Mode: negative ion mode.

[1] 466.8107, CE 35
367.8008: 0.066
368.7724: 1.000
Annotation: Reads as inorganic or metal-containing ion. (p = 0.65).

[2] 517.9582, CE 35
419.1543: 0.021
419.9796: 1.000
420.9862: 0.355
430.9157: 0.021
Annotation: Reads as inorganic or metal-containing ion. (p = 0.65).

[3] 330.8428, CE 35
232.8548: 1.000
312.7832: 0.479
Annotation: Reads as inorganic or metal-containing ion. (p = 0.80).

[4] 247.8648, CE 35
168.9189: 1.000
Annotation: Reads as inorganic or metal-containing ion. (p = 0.65).

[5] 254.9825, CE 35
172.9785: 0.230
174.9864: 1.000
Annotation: Reads as inorganic or metal-containing ion. (p = 0.65).

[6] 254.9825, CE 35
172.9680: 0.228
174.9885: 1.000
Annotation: Ion formula probably C6H7O9S-. This ion alone may not settle the call. (p = 0.79).
Annotated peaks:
  174.9885: C5H3O7- (CH4O2S lost)

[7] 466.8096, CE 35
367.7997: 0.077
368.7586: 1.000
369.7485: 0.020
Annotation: Reads as inorganic or metal-containing ion. (p = 0.65).

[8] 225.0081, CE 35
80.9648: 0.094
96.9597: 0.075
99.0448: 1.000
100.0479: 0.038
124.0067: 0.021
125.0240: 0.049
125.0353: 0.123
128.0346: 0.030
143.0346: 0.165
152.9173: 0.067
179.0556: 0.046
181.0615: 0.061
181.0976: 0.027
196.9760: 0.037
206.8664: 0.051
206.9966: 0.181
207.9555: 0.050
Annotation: Ion formula probably C6H9O7S-. (p = 0.56).
Candidates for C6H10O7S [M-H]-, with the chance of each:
  2-ethyl-2-sulfobutanedioic acid, CCC(CC(=O)O)(C(=O)O)S(=O)(=O)O: 8%
  2-methyl-2-sulfopentanedioic acid, CC(CCC(=O)O)(C(=O)O)S(=O)(=O)O: 4%
  not listed: 88%
Annotated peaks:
  206.9966: C6H7O6S- (H2O lost)
  143.0346: C6H7O4- (H2O3S lost)
  125.0240: C6H5O3- (H4O4S lost)
  99.0448: C5H7O2- (CH2O5S lost)
  96.9597: HO4S- (C6H8O3 lost)
  80.9648: HO3S- (C6H8O4 lost)
